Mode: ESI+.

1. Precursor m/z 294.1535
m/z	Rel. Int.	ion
97.022	5
115.039	19	C5H7O3+
129.018	10	C5H5O4+
135.097	4
157.049	100	C7H9O4+
158.054	6
248.291	5
283.862	5
Best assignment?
Likely Triethyl citrate, CCOC(=O)CC(O)(CC(=O)OCC)C(=O)OCC (C12H20O7, [M+NH4]+). Class: Carboxylic acids and derivatives. Estimated probability 0.86. Eluted at 732 s.
Candidates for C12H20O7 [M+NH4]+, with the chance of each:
  Triethyl citrate, CCOC(=O)CC(O)(CC(=O)OCC)C(=O)OCC, p=86%
  other, p=14%

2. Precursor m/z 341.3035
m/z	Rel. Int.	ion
57.070	59	C4H9+
69.070	11	C5H9+
71.086	44	C5H11+
81.070	45	C6H9+
83.086	13	C6H11+
88.076	21
95.086	57	C7H11+
123.117	13	C9H15+
301.139	38
341.304	100	precursor
Which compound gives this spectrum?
Likely the lipid MG 18:0 (C21H42O4, [M+H-H2O]+). Estimated probability 0.77. Eluted at 734 s.

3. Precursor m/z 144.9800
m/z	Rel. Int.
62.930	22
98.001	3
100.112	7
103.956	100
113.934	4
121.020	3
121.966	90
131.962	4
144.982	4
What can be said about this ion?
Reads as inorganic or metal-containing ion. Estimated probability 0.80. Eluted at 737 s.

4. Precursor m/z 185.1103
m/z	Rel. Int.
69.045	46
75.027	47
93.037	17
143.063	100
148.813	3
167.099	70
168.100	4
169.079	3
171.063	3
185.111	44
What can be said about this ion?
Precursor loses H2O to 167.099, C3H6 to 143.063. Fragments with one fitting formula: 69.045 C3H5N2+. Eluted at 741 s.

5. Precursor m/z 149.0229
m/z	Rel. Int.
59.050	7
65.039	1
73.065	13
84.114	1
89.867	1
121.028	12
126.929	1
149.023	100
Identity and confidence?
Composition C8H5O3+; not identified further. This scan alone may not settle the call. Eluted at 744 s.

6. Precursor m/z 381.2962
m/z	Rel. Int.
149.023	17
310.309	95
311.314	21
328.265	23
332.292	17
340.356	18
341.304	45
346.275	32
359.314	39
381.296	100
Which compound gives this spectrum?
Best ion formula, uncertain: C21H42NaO4+. This ion alone may not settle the call. Eluted at 746 s.

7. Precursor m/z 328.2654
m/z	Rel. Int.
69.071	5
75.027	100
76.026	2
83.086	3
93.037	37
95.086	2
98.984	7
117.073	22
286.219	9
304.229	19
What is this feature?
Candidate ion formulas, none certain: C19H38NOS+ (score 0.45, explains 62%). Eluted at 746 s.

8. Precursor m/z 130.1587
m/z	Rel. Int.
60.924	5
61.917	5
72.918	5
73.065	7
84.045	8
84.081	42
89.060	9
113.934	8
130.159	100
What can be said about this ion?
Best ion formula, uncertain: C8H20N+. Eluted at 747 s.

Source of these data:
Organisms in the study include: Bacteria, Fungi
Instrument: Q Exactive Plus
Study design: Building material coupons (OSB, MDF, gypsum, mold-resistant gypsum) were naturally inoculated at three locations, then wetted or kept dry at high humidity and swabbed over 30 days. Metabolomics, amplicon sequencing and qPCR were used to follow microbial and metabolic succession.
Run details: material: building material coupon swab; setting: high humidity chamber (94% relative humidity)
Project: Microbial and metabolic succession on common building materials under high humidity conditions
